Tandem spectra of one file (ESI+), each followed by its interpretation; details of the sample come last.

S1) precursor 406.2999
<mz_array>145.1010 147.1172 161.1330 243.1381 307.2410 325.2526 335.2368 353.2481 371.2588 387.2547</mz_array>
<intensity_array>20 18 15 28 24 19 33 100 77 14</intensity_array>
By mass alone: 161.1330 C12H17+, 147.1172 C11H15+, 145.1010 C11H13+. No confident formula. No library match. It comes off at 3.6 min.

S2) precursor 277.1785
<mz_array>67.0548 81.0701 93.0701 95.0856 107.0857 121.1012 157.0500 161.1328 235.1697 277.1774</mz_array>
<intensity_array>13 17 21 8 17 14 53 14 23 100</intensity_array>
By mass alone: 161.1328 C12H17+, 121.1012 C9H13+, 107.0857 C8H11+, 93.0701 C7H9+, 81.0701 C6H9+. No confident formula. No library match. It comes off at 3.4 min.

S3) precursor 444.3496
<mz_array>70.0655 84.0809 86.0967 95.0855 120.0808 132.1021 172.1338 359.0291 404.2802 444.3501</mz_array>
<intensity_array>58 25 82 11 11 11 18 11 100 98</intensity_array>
Fragment formulas: 86.0967 C5H12N+, 84.0809 C5H10N+, 70.0655 C4H8N+. Tentative composition C28H46NO3+. Confidence 0.72. It comes off at 3.3 min.

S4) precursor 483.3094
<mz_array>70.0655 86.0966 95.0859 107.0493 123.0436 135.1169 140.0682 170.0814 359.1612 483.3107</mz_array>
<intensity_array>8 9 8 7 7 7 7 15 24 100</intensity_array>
By mass alone: 135.1169 C10H15+, 95.0859 C7H11+, 86.0966 C5H12N+, 70.0655 C4H8N+. Often a marker: 86.0966 (leucine or isoleucine immonium), 70.0655 (proline immonium); isomers are possible. No confident formula. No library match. It comes off at 3.6 min.

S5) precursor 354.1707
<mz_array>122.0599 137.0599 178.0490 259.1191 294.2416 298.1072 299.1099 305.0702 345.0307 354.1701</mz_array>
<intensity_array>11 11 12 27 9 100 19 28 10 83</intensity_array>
Precursor loses C4H8 to 298.1072. Tentative formulas, best first: C21H24NO4+ 0.38. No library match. It comes off at 3.6 min.

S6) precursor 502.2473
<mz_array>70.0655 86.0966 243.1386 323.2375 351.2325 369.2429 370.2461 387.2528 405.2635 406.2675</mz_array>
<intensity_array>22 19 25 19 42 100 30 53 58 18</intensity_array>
Fragments: 405.2635 C24H37O5+, 243.1386 C16H19O2+. Composition C24H40NO8S+; not identified further. It comes off at 3.4 min.

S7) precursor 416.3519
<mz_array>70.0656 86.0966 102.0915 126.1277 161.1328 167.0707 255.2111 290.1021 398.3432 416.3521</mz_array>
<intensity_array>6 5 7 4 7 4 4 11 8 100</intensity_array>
Precursor loses H2O to 398.3432. Fragments: 398.3432 C27H44NO+, 161.1328 C12H17+, 102.0915 C5H12NO+, 70.0656 C4H8N+. Composition C27H46NO2+; not identified further. Class: Steroids and steroid derivatives. Confidence 1.00. It comes off at 3.5 min.

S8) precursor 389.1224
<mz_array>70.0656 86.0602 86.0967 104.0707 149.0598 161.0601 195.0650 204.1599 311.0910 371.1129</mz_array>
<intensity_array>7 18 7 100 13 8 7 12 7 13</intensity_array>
Precursor loses H2O to 371.1129. Fragment formulas: 371.1129 C20H19O7+, 311.0910 C18H15O5+, 195.0650 C10H11O4+, 161.0601 C10H9O2+, 149.0598 C9H9O2+. Tentative composition C20H21O8+. Some main peaks are unassigned, so the spectrum may be mixed. It comes off at 3.2 min.

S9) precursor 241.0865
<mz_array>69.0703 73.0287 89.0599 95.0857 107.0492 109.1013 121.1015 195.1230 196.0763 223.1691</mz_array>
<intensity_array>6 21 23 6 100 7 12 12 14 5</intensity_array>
Tentative formulas, best first: C15H13O3+ 0.52. If right, neutral C15H12O3, [M+H]+. If C15H13O3+: assigned ions: 107.0492 C7H7O+, 73.0287 C3H5O2+. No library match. It comes off at 3.3 min.

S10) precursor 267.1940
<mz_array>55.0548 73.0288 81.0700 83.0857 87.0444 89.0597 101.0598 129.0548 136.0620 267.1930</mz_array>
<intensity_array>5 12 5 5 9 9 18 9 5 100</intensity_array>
Tentative formulas, best first: C16H27O3+ 0.84. If C16H27O3+: fragments: 101.0598 C5H9O2+, 73.0288 C3H5O2+. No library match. It comes off at 3.4 min.

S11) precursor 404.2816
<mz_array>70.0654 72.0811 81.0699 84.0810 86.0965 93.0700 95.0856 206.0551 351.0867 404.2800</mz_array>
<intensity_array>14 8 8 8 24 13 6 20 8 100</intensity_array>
By mass alone: 93.0700 C7H9+, 86.0965 C5H12N+, 84.0810 C5H10N+, 81.0699 C6H9+, 70.0654 C4H8N+. Often a marker: 86.0965 (leucine or isoleucine immonium), 84.0810 (lysine or pipecolate immonium), 70.0654 (proline immonium); isomers are possible. No confident formula. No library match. It comes off at 3.2 min.

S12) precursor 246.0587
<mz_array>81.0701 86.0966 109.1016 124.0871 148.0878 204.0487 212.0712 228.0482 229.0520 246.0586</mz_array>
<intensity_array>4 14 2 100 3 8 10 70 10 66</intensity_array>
Precursor loses H2O to 228.0482. Assigned ions: 228.0482 C13H10NOS+, 212.0712 C13H10NO2+, 204.0487 C11H10NOS+. Ion C13H12NO2S+, likely [M+H]+ of C13H11NO2S; structure open. It comes off at 3.4 min.

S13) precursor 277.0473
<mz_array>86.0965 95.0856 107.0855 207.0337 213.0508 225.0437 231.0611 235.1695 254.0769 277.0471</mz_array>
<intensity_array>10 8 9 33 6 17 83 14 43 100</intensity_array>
By mass alone: 107.0855 C8H11+, 95.0856 C7H11+, 86.0965 C5H12N+. No confident formula. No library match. It comes off at 3.1 min.

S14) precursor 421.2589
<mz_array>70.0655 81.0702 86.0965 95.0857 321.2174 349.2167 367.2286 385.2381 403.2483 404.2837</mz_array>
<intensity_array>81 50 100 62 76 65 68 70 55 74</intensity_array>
Precursor loses H2O to 403.2483, 2 H2O to 385.2381, 3 H2O to 367.2286. By mass alone: 95.0857 C7H11+, 86.0965 C5H12N+, 81.0702 C6H9+, 70.0655 C4H8N+. Often a marker: 86.0965 (leucine or isoleucine immonium), 70.0655 (proline immonium); isomers are possible. No confident formula. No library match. It comes off at 3.3 min.

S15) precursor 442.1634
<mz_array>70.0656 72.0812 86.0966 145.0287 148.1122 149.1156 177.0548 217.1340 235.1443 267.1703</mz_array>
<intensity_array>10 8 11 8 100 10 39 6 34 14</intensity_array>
By mass alone: 148.1122 C10H14N+, 86.0966 C5H12N+, 72.0812 C4H10N+, 70.0656 C4H8N+. Tentative formulas, best first: C19H28N3O7S+ 0.15. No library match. It comes off at 3.1 min.

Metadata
Organism or sample type: Mus musculus
Mass spectrometer: QExactive
Sample: time: 2 weeks; material: feces; strain: DBA/2J
Project: Mouse Paroxetine administration
MassIVE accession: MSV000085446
